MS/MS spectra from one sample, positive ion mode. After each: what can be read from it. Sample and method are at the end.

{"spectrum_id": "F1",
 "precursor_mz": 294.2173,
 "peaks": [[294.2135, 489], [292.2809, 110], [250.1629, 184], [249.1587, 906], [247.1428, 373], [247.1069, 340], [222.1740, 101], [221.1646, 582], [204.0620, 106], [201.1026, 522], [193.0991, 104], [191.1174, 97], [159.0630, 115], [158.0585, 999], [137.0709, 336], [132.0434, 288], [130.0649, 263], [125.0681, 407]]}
Precursor loses C2H7N to 249.1587. By mass alone: 137.0709 C7H9N2O+, 130.0649 C9H8N+. Possible markers: 130.0649 (indole methylene). RT = 10.0 min

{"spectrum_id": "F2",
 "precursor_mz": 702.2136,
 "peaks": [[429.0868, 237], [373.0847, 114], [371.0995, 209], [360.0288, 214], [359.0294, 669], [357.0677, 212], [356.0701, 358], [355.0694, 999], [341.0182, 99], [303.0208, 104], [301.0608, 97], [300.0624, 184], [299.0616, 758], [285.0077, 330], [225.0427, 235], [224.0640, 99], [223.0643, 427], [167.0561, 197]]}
Likely siloxane background ion. Confidence 0.95. RT = 10.6 min

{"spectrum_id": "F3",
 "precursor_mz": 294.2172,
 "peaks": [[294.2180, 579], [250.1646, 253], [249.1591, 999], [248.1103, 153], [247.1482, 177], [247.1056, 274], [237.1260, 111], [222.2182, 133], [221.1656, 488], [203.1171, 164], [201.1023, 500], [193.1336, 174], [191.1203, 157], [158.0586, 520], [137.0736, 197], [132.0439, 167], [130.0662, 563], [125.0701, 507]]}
Precursor loses C2H7N to 249.1591. RT = 10.0 min

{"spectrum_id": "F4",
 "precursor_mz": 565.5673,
 "peaks": [[519.2533, 36], [328.3418, 38], [327.3371, 166], [311.3128, 117], [311.1247, 29], [310.3115, 620], [310.1189, 30], [309.3254, 152, "C20H41N2+"], [300.3121, 30], [299.3036, 87, "C18H39N2O+"], [283.2856, 146], [282.2790, 999, "C18H36NO+"], [281.2990, 165], [245.1286, 34], [229.1544, 42], [215.1380, 27], [166.0443, 28], [108.0498, 29]]}
Tentative composition C36H73N2O2+. This spectrum alone may not be enough to confirm it. Confidence 0.75. RT = 9.5 min.
Structure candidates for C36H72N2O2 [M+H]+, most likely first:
- 0.10 N-[2-(hexadecanoylamino)ethyl]octadecanamide, CCCCCCCCCCCCCCCCCC(=O)NCCNC(=O)CCCCCCCCCCCCCCC
- 0.04 CCCCCCCCCCCCCCCC(=O)NCCN(CC)C(=O)CCCCCCCCCCCCCCC (in silico)
- 0.86 other

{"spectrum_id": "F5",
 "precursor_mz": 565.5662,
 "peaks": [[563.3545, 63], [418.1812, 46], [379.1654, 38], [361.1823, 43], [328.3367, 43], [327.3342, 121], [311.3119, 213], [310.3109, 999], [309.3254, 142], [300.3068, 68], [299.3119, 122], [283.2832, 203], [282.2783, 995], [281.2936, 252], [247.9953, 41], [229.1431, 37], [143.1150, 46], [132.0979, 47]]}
Tentative composition C36H73N2O2+. This spectrum alone may not be enough to confirm it. RT = 10.0 min

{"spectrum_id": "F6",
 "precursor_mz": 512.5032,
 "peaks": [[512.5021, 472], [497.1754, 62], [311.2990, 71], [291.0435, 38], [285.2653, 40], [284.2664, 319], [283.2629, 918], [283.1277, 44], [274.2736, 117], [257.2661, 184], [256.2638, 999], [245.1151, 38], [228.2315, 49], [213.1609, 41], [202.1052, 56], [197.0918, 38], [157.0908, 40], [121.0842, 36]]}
Composition C32H66NO3+; not identified further. This scan alone may not settle the call. RT = 9.2 min

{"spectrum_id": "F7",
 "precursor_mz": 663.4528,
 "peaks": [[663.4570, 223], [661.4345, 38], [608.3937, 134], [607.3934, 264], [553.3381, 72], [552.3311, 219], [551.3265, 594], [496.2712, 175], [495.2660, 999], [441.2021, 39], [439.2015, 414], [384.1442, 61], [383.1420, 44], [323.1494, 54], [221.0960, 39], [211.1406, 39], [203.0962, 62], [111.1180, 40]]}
[M+H]+ of C42H63O4P, probably Tris(2,4-di-tert-butylphenyl)phosphate, CC(C)(C)c1ccc(OP(=O)(Oc2ccc(C(C)(C)C)cc2C(C)(C)C)Oc2ccc(C(C)(C)C)cc2C(C)(C)C)c(C(C)(C)C)c1. RT = 9.7 min

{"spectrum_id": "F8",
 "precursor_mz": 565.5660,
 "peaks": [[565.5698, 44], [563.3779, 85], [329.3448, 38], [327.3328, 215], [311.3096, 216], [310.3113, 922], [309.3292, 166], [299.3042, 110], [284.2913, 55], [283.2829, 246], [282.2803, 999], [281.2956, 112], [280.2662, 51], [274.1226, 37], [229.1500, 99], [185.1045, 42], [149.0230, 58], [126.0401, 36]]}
Tentative composition C36H73N2O2+. This spectrum alone may not be enough to confirm it. RT = 10.1 min

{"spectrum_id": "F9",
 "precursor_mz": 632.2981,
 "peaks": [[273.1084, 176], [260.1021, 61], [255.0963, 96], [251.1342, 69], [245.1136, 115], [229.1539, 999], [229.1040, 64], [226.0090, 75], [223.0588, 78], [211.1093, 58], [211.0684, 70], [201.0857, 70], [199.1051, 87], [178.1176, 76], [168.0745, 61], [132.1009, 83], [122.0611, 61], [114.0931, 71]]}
No confident match or formula. RT = 10.6 min

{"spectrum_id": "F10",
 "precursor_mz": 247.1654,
 "peaks": [[245.0936, 163], [230.0422, 63], [193.1258, 65], [190.0968, 77], [188.0990, 55], [184.0508, 66], [182.0809, 52], [170.0833, 66], [166.1073, 52, "C7H12N5+ loss of C5H7N"], [165.1133, 84, "C8H13N4+ loss of C4H6N2"], [157.0895, 49], [148.0866, 125, "C8H10N3+ loss of C4H9N3"], [142.0631, 54], [125.0950, 80], [124.0862, 999, "C6H10N3+"], [120.0783, 50], [107.0608, 158, "C6H7N2+"], [105.0666, 53]]}
Tentative composition C12H19N6+. This scan alone may not settle the call. Confidence 0.73. RT = 9.1 min

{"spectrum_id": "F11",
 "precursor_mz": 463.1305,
 "peaks": [[418.1863, 89], [309.1332, 93], [303.0267, 108, "C16H9F2O2S+"], [301.0572, 197, "C16H8F3N2O+"], [300.0633, 282, "C17H12F2NS+"], [299.0631, 999], [285.0061, 99], [270.1376, 98], [226.0431, 96], [225.0445, 921], [223.0658, 441], [212.0684, 106], [211.0313, 179], [184.0785, 91], [181.0554, 89, "C9H7F2N2+"], [171.0768, 87], [167.0523, 100], [165.0587, 100]]}
Tentative composition C23H22F3N2O3S+. Confidence 0.60. RT = 9.2 min

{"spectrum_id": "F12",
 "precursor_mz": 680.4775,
 "peaks": [[677.4752, 40], [664.4594, 98], [663.4540, 171], [609.3950, 61], [608.3949, 228], [607.3925, 659], [553.3339, 75], [552.3338, 370], [551.3281, 903, "C34H48O4P+"], [497.2742, 89], [496.2719, 303, "C30H41O4P+•"], [495.2656, 999, "C30H40O4P+"], [440.2025, 108], [439.1990, 281], [409.2529, 47], [229.1515, 39], [226.1134, 39], [220.0995, 38]]}
[M+NH4]+ of C42H63O4P, probably Tris(2,4-di-tert-butylphenyl)phosphate, CC(C)(C)c1ccc(OP(=O)(Oc2ccc(C(C)(C)C)cc2C(C)(C)C)Oc2ccc(C(C)(C)C)cc2C(C)(C)C)c(C(C)(C)C)c1. Likely class: Organic phosphoric acids and derivatives. Confidence 0.79. RT = 9.8 min.
Structure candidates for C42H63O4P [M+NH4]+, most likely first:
- 0.79 Tris(2,4-di-tert-butylphenyl)phosphate, CC(C)(C)c1ccc(OP(=O)(Oc2ccc(C(C)(C)C)cc2C(C)(C)C)Oc2ccc(C(C)(C)C)cc2C(C)(C)C)c(C(C)(C)C)c1
- 0.21 other

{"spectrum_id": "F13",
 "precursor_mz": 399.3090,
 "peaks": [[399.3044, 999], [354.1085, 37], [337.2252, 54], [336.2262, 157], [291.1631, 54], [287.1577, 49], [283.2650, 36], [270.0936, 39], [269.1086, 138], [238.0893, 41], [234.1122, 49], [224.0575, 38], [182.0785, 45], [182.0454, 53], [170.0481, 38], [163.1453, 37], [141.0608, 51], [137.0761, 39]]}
Unknown. RT = 9.6 min

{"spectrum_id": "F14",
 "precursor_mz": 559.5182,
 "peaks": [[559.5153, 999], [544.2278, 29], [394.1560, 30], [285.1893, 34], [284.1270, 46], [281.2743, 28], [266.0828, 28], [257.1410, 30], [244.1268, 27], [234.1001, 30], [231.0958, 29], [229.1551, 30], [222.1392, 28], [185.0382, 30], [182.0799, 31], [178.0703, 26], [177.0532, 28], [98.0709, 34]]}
Composition C34H68N2NaO2+; not identified further. This ion alone may not settle the call. RT = 10.2 min

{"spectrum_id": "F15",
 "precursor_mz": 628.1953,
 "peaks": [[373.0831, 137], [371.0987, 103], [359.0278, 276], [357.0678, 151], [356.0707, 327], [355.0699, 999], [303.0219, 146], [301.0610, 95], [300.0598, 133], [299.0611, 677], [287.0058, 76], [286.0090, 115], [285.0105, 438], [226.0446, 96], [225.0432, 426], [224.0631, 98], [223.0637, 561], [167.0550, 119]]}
Likely siloxane background ion. Confidence 0.95. RT = 10.1 min

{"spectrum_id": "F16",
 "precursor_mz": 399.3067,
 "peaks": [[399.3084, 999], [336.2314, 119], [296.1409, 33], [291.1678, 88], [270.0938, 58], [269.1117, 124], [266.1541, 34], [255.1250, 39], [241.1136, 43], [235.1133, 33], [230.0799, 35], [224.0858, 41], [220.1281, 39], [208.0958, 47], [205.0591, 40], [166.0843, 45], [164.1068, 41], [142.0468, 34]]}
Tentative composition C21H44NaO5+. This ion alone may not settle the call. RT = 9.5 min

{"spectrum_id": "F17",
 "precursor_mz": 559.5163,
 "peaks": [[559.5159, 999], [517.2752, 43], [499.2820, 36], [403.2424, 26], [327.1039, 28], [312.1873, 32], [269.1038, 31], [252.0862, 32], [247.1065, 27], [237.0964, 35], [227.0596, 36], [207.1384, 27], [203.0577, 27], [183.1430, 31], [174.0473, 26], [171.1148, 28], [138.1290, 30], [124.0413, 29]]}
Composition C34H68N2NaO2+; not identified further. This ion alone may not settle the call. RT = 10.2 min

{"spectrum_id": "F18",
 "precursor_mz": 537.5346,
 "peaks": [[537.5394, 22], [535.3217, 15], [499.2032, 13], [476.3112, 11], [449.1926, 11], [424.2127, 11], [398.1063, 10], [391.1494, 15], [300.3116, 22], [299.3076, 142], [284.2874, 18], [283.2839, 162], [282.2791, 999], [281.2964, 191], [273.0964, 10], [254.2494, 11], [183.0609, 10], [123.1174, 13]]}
Tentative formulas, best first: C34H69N2O2+, score 0.13. RT = 10.7 min

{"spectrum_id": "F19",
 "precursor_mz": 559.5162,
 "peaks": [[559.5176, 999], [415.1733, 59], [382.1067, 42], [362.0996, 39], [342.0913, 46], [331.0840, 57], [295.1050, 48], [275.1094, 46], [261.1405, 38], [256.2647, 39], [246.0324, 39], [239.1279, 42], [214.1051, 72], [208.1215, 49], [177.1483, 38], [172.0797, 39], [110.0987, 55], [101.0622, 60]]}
Composition C34H68N2NaO2+; not identified further. This ion alone may not settle the call. RT = 11.0 min

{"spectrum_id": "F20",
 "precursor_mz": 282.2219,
 "peaks": [[282.2205, 999, "precursor"], [280.2359, 15], [241.1088, 19], [238.1043, 17], [237.1921, 16], [221.1893, 15], [211.1374, 132], [210.1266, 120, "C15H16N+ loss of C5H12"], [207.1527, 15], [197.0840, 14], [191.0231, 16], [149.1276, 18], [145.1015, 16], [135.1013, 15], [134.0954, 726, "C9H12N+"], [109.0587, 28], [106.0619, 18], [96.9921, 15]]}
C20H28N+; most likely C20H27N as [M+H]+. No structure assigned. This scan alone may not settle the call. Confidence 0.80. RT = 9.9 min

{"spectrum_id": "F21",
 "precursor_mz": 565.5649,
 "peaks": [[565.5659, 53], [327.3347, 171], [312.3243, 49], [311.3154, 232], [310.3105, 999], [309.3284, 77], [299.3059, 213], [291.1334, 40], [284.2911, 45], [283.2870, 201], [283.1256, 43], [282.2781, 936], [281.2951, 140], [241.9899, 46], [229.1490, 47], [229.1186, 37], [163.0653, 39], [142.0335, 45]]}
Composition C36H73N2O2+; not identified further. RT = 9.5 min

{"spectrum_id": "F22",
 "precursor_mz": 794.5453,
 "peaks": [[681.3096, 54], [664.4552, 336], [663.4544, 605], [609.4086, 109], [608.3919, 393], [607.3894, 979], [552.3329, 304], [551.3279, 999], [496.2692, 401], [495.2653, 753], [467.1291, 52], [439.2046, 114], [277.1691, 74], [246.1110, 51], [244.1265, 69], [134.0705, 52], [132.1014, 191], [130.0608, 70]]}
By mass alone: 134.0705 C7H8N3+, 132.1014 C6H14NO2+. RT = 9.8 min

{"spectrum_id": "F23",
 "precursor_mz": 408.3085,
 "peaks": [[338.1855, 69], [283.2611, 72, "C18H35O2+"], [277.1180, 72], [267.1746, 130], [266.1708, 208, "C13H25NNaO3+"], [251.1764, 83], [250.1759, 999, "C13H25NNaO2+"], [248.1640, 103], [231.1225, 74], [221.1800, 79], [207.1177, 70], [206.1499, 203, "C11H21NNaO+"], [192.1305, 86], [178.1200, 211, "C9H17NNaO+"], [172.0085, 64], [171.0122, 65], [167.0672, 63, "C7H12NaO3+"], [155.0165, 105]]}
Tentative composition C22H43NNaO4+. This scan alone may not settle the call. Confidence 0.80. RT = 10.3 min

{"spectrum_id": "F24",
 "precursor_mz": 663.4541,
 "peaks": [[663.4480, 110, "precursor"], [661.4598, 28], [608.3979, 76], [607.3882, 244, "C38H56O4P+ loss of C4H8"], [552.3342, 145], [551.3284, 493, "C34H48O4P+"], [497.2703, 58], [496.2721, 256, "C30H41O4P+•"], [495.2645, 999, "C30H40O4P+"], [441.2104, 37], [440.2067, 67], [439.2045, 363], [383.1434, 148], [312.1532, 27], [245.1085, 29], [229.1517, 26], [203.1049, 57], [141.1085, 24]]}
[M+H]+ of C42H63O4P, probably Tris(2,4-di-tert-butylphenyl)phosphate, CC(C)(C)c1ccc(OP(=O)(Oc2ccc(C(C)(C)C)cc2C(C)(C)C)Oc2ccc(C(C)(C)C)cc2C(C)(C)C)c(C(C)(C)C)c1. Likely class: Organic phosphoric acids and derivatives. Confidence 0.82. RT = 9.7 min.
Structure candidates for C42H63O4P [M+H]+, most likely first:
- 0.82 Tris(2,4-di-tert-butylphenyl)phosphate, CC(C)(C)c1ccc(OP(=O)(Oc2ccc(C(C)(C)C)cc2C(C)(C)C)Oc2ccc(C(C)(C)C)cc2C(C)(C)C)c(C(C)(C)C)c1
- 0.18 other

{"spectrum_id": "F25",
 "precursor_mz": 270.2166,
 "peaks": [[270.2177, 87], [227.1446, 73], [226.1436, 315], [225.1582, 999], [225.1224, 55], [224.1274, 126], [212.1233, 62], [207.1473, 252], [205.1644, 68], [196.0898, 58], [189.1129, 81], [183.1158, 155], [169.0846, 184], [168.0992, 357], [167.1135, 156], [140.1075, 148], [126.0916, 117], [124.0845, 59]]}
Composition C14H28N3O2+; not identified further. This scan alone may not settle the call. RT = 10.9 min

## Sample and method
Source: Cutibacterium acnes
Instrument: maXis
Preparation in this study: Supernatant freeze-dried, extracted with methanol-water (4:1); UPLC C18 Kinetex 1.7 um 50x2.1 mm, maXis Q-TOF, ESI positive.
Medium: BHI broth, anaerobic
Time: day 6
Strain: KPA171202
Extract: methanol-water (4:1)
Treatment: monoculture
Material: culture supernatant
Title: C.acnes and S.aureus BHI coculture
Accession: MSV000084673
